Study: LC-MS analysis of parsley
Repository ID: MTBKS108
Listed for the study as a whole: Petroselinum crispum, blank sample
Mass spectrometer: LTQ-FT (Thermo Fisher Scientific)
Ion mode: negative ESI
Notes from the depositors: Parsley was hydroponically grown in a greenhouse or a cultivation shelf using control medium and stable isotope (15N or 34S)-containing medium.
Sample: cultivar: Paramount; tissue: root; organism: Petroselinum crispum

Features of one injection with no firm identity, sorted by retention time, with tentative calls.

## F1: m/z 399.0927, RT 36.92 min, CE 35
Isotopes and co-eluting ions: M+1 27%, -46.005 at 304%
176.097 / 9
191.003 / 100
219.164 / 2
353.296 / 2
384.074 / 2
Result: Best ion formula, uncertain: C17H19O11-. This scan alone may not settle the call.

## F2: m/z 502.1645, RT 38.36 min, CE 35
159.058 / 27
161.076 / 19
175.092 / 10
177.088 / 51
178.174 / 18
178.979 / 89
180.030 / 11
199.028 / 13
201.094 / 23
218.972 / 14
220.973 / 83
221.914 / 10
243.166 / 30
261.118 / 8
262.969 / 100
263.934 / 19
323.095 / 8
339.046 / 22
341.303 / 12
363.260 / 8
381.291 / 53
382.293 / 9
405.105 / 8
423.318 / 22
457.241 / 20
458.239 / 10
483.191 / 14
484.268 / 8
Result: Best ion formula, uncertain: C22H29O13-. The selected precursor is its M+1 isotope peak.

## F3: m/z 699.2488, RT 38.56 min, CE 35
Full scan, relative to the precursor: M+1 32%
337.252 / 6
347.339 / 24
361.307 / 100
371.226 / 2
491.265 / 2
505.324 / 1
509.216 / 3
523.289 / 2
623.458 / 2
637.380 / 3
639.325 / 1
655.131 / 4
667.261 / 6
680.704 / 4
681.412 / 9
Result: Formula candidates: C26H44N4O16P- (score 0.29, explains 67%). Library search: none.

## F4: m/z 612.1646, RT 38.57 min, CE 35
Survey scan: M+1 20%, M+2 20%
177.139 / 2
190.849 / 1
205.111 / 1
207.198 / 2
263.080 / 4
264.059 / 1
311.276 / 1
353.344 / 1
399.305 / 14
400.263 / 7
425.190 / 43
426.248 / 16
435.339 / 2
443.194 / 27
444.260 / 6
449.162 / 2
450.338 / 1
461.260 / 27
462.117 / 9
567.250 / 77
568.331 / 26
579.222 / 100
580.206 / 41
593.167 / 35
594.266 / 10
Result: Best ion formula, uncertain: C27H31O16-. The selected precursor is its M+1 isotope peak.

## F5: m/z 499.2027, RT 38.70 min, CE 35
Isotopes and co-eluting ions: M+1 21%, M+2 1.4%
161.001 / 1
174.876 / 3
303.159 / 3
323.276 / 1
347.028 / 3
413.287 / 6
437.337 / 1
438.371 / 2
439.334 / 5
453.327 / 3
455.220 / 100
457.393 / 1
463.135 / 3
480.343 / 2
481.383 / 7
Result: Formula candidates: C24H37O7P2- (score 0.17, explains 38%). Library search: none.

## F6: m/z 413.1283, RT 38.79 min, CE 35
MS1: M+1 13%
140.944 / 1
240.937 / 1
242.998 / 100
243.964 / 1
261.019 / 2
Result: Formula candidates: C20H21N4O4S- (score 0.27, explains 77%). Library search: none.

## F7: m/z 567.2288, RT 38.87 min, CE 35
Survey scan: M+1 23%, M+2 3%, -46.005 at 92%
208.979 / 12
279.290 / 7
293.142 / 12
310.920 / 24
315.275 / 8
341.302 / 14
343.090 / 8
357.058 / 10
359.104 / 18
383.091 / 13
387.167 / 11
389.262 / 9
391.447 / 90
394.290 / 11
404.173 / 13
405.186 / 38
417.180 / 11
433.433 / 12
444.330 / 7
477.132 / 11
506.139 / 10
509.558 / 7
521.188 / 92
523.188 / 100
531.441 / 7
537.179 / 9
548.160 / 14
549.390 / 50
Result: Best ion formula, uncertain: C24H39O15-. Another ion of the same compound would help confirm this. Much of the strong signal is not assigned to this ion.

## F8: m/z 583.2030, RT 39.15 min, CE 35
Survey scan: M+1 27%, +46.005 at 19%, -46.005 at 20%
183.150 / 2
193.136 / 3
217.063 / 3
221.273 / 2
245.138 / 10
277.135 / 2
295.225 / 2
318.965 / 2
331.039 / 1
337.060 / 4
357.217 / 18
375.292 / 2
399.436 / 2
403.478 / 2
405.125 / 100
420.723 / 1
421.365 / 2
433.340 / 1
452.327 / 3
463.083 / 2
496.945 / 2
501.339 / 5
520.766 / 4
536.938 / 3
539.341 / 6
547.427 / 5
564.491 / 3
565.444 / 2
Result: Best ion formula, uncertain: C27H35O14-. (p = 0.72).
Peak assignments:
- 405.125: C13H25O14-
